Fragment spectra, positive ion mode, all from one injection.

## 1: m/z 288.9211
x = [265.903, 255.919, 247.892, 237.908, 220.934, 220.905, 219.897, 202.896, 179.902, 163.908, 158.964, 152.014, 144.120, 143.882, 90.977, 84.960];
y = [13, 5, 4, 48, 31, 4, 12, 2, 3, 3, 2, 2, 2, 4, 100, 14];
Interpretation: Reads as inorganic or metal-containing ion. Retention 0.4 min.

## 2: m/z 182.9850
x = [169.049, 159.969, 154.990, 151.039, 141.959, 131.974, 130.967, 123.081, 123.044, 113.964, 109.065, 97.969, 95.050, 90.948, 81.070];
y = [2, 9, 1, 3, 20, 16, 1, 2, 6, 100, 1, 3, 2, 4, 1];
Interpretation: Reads as inorganic or metal-containing ion. Retention 0.5 min.

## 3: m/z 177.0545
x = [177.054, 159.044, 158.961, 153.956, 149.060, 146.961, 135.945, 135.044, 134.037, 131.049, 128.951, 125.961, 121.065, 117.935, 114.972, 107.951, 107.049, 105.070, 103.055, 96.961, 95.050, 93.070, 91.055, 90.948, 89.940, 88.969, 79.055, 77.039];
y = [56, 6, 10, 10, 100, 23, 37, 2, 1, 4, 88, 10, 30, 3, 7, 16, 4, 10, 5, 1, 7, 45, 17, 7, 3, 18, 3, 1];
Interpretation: Best ion formula, uncertain: C10H9O3+. Retention 0.5 min.

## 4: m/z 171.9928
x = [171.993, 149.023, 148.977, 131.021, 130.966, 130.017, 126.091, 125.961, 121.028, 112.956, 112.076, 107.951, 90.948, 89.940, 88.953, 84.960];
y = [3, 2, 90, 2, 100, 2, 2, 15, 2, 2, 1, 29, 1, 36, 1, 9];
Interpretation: Reads as inorganic or metal-containing ion. Retention 0.5 min.

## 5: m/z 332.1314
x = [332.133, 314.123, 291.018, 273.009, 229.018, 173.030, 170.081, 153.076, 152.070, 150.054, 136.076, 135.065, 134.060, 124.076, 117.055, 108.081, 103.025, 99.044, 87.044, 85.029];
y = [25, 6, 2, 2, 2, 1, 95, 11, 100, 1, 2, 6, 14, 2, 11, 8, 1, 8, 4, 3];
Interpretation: Best ion formula, uncertain: C12H23NNaO8+. Another ion of the same compound would help confirm this. Retention 0.7 min.
Peak assignments: m/z 332.133 C12H23NNaO8+ precursor; m/z 170.081 C8H12NO3+ (C4H11NaO5 lost); m/z 152.070 C8H10NO2+ (C4H13NaO6 lost); m/z 134.060 C8H8NO+ (C4H15NaO7 lost); m/z 117.055 C5H9O3+; m/z 108.081 C7H10N+; m/z 99.044 C5H7O2+; m/z 87.044 C4H7O2+

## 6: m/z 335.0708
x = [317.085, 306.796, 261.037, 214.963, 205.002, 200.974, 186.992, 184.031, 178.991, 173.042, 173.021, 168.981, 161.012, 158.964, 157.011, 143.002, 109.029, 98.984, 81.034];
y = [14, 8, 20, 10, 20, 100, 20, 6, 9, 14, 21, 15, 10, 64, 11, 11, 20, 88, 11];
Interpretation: Reads as metal adduct ion. Retention 0.8 min.

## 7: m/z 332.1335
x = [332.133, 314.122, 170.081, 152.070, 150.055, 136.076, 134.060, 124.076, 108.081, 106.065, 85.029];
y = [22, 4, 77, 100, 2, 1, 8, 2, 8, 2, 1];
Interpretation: Best ion formula, uncertain: C14H22NO8+. Retention 0.8 min.
Peak assignments: m/z 332.133 C14H22NO8+ precursor; m/z 170.081 C8H12NO3+ (C6H10O5 lost); m/z 152.070 C8H10NO2+ (C6H12O6 lost); m/z 134.060 C8H8NO+ (C6H14O7 lost); m/z 108.081 C7H10N+

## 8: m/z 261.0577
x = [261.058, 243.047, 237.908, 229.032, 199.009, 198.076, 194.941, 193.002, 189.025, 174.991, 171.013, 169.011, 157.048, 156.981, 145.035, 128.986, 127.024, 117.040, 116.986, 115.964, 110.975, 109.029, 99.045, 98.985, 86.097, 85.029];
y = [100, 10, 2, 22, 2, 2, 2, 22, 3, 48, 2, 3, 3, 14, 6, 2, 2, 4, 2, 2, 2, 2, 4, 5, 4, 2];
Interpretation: Likely formula C8H14O8 ([M+Na]+, ion C8H14NaO8+). Retention 0.9 min.

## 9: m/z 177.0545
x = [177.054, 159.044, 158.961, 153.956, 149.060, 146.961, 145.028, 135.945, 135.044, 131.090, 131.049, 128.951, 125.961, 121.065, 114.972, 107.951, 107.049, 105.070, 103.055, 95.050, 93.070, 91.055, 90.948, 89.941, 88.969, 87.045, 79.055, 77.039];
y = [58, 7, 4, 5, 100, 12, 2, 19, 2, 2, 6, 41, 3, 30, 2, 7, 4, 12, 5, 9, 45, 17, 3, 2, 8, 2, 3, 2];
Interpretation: Best ion formula, uncertain: C10H9O3+. Retention 0.9 min.
Peak assignments: m/z 177.054 C10H9O3+ precursor; m/z 159.044 C10H7O2+ (H2O lost); m/z 149.060 C9H9O2+ (CO lost); m/z 131.049 C9H7O+ (CH2O2 lost); m/z 121.065 C8H9O+ (C2O2 lost); m/z 105.070 C8H9+ (C2O3 lost); m/z 103.055 C8H7+ (C2H2O3 lost); m/z 95.050 C6H7O+ (C4H2O2 lost); m/z 93.070 C7H9+ (C3O3 lost); m/z 91.055 C7H7+ (C3H2O3 lost)

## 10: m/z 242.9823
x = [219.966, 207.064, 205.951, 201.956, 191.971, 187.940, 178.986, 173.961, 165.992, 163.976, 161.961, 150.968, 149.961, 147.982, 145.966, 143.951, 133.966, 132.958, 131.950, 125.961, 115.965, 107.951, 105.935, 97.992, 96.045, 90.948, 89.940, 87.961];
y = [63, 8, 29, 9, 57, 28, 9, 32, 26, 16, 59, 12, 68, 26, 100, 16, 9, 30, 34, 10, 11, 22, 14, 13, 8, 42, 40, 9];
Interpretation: Reads as inorganic or metal-containing ion. Retention 1.0 min.

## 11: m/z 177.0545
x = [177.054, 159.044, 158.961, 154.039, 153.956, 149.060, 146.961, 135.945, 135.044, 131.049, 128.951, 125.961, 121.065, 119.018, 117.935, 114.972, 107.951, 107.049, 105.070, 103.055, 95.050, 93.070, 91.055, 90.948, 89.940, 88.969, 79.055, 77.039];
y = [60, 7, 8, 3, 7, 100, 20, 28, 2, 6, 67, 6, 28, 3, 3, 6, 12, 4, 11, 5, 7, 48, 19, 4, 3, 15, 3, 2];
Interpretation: Best ion formula, uncertain: C10H9O3+. Retention 1.0 min.
Peak assignments: m/z 177.054 C10H9O3+ precursor; m/z 159.044 C10H7O2+ (H2O lost); m/z 149.060 C9H9O2+ (CO lost); m/z 131.049 C9H7O+ (CH2O2 lost); m/z 121.065 C8H9O+ (C2O2 lost); m/z 105.070 C8H9+ (C2O3 lost); m/z 103.055 C8H7+ (C2H2O3 lost); m/z 95.050 C6H7O+ (C4H2O2 lost); m/z 93.070 C7H9+ (C3O3 lost); m/z 91.055 C7H7+ (C3H2O3 lost)

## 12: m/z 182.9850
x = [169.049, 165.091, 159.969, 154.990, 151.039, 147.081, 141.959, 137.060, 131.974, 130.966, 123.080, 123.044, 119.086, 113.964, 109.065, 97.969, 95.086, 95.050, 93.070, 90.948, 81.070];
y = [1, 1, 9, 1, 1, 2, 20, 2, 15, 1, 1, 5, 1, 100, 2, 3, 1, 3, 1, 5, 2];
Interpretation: Reads as inorganic or metal-containing ion. Retention 1.0 min.

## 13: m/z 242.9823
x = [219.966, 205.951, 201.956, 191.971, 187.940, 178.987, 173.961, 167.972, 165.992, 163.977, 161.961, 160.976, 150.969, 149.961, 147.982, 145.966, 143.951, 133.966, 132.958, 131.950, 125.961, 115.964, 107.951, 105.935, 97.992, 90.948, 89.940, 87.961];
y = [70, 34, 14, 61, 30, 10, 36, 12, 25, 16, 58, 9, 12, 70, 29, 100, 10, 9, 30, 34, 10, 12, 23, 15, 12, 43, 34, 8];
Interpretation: Reads as inorganic or metal-containing ion. Retention 1.0 min.

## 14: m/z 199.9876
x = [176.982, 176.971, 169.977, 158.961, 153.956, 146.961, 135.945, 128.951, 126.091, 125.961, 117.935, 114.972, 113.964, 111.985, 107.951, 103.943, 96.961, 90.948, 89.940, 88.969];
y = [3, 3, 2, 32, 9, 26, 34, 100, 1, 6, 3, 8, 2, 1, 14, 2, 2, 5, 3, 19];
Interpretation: Reads as inorganic or metal-containing ion. Retention 1.1 min.

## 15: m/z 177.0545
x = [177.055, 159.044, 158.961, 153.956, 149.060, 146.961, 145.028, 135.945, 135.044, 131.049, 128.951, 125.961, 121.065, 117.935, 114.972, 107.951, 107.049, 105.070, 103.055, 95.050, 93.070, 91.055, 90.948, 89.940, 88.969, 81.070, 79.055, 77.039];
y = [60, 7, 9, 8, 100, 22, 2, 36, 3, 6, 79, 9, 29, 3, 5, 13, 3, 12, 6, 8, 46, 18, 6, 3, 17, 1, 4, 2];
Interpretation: Best ion formula, uncertain: C10H9O3+. Retention 1.1 min.
Peak assignments: m/z 177.055 C10H9O3+ precursor; m/z 159.044 C10H7O2+ (H2O lost); m/z 149.060 C9H9O2+ (CO lost); m/z 131.049 C9H7O+ (CH2O2 lost); m/z 121.065 C8H9O+ (C2O2 lost); m/z 105.070 C8H9+ (C2O3 lost); m/z 103.055 C8H7+ (C2H2O3 lost); m/z 95.050 C6H7O+ (C4H2O2 lost); m/z 93.070 C7H9+ (C3O3 lost); m/z 91.055 C7H7+ (C3H2O3 lost)

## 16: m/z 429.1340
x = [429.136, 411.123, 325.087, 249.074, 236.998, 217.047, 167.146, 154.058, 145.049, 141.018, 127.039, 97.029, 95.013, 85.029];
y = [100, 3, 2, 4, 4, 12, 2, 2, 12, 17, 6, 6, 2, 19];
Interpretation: By mass alone: 127.039 C6H7O3+, 97.029 C5H5O2+, 95.013 C5H3O2+. No formula scored well. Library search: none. Retention 1.1 min.

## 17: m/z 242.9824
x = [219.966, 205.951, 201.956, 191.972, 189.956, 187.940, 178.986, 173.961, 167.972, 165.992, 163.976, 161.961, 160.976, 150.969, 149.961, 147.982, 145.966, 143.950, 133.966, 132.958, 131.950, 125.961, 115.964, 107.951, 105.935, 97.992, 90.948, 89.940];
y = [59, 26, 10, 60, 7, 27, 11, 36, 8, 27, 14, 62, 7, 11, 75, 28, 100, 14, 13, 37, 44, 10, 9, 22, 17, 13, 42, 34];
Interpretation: Reads as inorganic or metal-containing ion. Retention 1.1 min.

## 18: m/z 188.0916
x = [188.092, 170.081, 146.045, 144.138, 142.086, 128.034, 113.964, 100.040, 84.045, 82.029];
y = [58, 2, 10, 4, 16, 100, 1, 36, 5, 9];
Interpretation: Likely formula C8H13NO4 ([M+H]+, ion C8H14NO4+). Retention 1.1 min.
Peak assignments: m/z 188.092 C8H14NO4+ precursor; m/z 146.045 C5H8NO4+ (C3H6 lost); m/z 142.086 C7H12NO2+ (CH2O2 lost); m/z 128.034 C5H6NO3+ (C3H8O lost); m/z 100.040 C4H6NO2+ (C4H8O2 lost); m/z 84.045 C4H6NO+ (C4H8O3 lost); m/z 82.029 C4H4NO+ (C4H10O3 lost)

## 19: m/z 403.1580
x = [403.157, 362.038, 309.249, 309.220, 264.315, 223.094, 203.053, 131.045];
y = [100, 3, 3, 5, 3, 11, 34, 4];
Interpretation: The ion is C16H28NaO10+. This scan alone may not settle the call. Retention 1.2 min.
Peak assignments: m/z 403.157 C16H28NaO10+ precursor; m/z 223.094 C10H16NaO4+ (C6H12O6 lost); m/z 203.053 C6H12NaO6+

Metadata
Organism: Stachytarpheta cayennensis
Mass spectrometer: Q Exactive
Preparation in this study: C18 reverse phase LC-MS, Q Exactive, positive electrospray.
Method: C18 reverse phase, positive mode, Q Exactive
Material: plant
Extract: methanol-water (4:1)
Latitude and longitude as deposited: 21.62 N, 158.02 W
Title: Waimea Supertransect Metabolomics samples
